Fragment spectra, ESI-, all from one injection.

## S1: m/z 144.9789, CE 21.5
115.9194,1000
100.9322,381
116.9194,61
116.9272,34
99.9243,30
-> Reads as inorganic or metal-containing ion. The spectrum may be mixed. Elutes at 2379 s.

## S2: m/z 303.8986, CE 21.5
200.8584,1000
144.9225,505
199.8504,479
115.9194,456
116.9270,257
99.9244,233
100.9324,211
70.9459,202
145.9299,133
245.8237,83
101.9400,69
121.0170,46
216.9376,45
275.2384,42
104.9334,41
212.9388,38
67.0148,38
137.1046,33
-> Reads as inorganic or metal-containing ion. Elutes at 2387 s.

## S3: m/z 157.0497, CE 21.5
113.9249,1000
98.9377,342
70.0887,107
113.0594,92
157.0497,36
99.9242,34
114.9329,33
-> Reads as inorganic or metal-containing ion. The spectrum may be mixed. Elutes at 2385 s.

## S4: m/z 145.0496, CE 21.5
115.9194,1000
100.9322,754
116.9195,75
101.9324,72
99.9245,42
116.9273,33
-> Reads as inorganic or metal-containing ion. The spectrum may be mixed. Elutes at 2378 s.

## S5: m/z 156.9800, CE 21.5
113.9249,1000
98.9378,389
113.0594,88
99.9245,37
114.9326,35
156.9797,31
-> Reads as inorganic or metal-containing ion. Elutes at 2376 s.

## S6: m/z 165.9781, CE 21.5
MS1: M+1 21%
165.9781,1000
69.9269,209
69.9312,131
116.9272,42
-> Reads as inorganic or metal-containing ion. Elutes at 2382 s.

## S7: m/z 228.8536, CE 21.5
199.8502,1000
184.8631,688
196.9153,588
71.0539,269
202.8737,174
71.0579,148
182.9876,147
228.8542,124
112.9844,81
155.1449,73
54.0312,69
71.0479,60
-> Reads as inorganic or metal-containing ion. The spectrum may be mixed. Elutes at 2385 s.

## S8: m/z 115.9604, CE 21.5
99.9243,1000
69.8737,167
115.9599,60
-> Reads as inorganic or metal-containing ion. A better scan would help confirm this. The spectrum may be mixed. Elutes at 2375 s.

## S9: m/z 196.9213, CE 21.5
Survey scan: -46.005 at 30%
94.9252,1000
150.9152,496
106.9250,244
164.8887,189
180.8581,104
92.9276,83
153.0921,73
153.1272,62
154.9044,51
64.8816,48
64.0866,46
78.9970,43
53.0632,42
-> Reads as inorganic or metal-containing ion. Elutes at 2384 s.

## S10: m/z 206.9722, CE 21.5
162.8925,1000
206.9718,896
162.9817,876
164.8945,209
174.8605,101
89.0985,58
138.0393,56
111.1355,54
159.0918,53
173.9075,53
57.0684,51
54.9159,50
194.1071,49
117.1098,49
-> Reads as inorganic or metal-containing ion. Elutes at 2377 s.

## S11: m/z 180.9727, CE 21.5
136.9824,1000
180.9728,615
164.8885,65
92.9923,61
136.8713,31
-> Reads as inorganic or metal-containing ion. Elutes at 2389 s.

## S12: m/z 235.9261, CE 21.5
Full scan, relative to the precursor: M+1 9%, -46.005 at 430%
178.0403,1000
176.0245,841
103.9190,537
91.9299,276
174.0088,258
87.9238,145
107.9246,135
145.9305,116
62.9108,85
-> Reads as inorganic or metal-containing ion. A better scan would help confirm this. Elutes at 2385 s.

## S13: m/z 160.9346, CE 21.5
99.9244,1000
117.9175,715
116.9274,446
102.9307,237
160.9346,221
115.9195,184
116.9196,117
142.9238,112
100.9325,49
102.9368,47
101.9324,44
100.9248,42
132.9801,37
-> Reads as inorganic or metal-containing ion. The spectrum may be mixed. Elutes at 2375 s.

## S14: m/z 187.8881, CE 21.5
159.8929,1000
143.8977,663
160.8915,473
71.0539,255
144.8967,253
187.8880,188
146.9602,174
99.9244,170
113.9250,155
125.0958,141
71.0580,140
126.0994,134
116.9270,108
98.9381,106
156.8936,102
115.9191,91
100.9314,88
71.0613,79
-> Reads as inorganic or metal-containing ion. Elutes at 2382 s.

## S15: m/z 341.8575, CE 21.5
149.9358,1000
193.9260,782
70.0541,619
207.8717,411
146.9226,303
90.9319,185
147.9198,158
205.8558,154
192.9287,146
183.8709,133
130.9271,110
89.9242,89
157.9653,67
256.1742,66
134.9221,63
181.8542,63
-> Reads as inorganic or metal-containing ion. Elutes at 2383 s.

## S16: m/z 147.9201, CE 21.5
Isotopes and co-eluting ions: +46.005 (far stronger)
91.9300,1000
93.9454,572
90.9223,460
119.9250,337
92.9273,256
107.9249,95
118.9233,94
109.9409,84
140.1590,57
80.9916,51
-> Reads as inorganic or metal-containing ion. Elutes at 2389 s.

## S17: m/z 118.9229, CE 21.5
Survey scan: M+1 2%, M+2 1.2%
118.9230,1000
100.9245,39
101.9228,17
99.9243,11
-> Reads as inorganic or metal-containing ion. Elutes at 2386 s.

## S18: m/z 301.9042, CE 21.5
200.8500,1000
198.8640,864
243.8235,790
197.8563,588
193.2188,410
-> Reads as inorganic or metal-containing ion. Elutes at 2380 s.

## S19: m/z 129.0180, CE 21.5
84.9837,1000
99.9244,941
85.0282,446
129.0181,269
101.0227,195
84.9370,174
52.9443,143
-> Reads as inorganic or metal-containing ion. The spectrum may be mixed. Elutes at 2388 s.

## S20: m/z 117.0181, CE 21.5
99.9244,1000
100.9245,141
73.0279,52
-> Reads as inorganic or metal-containing ion. The spectrum may be mixed. Elutes at 2379 s.

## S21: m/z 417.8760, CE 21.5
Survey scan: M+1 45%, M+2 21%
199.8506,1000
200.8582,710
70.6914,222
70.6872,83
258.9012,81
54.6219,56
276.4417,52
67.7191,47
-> Reads as inorganic or metal-containing ion. Elutes at 2381 s.

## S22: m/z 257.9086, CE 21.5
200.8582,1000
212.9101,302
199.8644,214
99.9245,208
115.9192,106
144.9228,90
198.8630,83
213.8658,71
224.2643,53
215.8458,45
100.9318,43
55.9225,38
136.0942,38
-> Reads as inorganic or metal-containing ion. Elutes at 2388 s.

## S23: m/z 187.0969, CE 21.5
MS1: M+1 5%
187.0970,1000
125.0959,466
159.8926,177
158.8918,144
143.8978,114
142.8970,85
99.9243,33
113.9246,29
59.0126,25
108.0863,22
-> Reads as inorganic or metal-containing ion. A better scan would help confirm this. Elutes at 2383 s.

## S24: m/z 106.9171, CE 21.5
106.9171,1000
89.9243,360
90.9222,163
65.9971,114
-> Reads as inorganic or metal-containing ion. A better scan would help confirm this. Elutes at 2380 s.

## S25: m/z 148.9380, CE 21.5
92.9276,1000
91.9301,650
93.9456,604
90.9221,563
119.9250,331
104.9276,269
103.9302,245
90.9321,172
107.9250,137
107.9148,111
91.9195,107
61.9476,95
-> Reads as inorganic or metal-containing ion. The spectrum may be mixed. Elutes at 2377 s.

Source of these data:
Sample origin: Solanum lycopersicum
Instrument: Thermo Q Exactive Plus Orbitrap
Extract: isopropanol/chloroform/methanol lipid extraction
Method: C30 reversed phase, negative mode
Strain: Moneymaker
Material: roots
Treatment: control (no waterlogging)
This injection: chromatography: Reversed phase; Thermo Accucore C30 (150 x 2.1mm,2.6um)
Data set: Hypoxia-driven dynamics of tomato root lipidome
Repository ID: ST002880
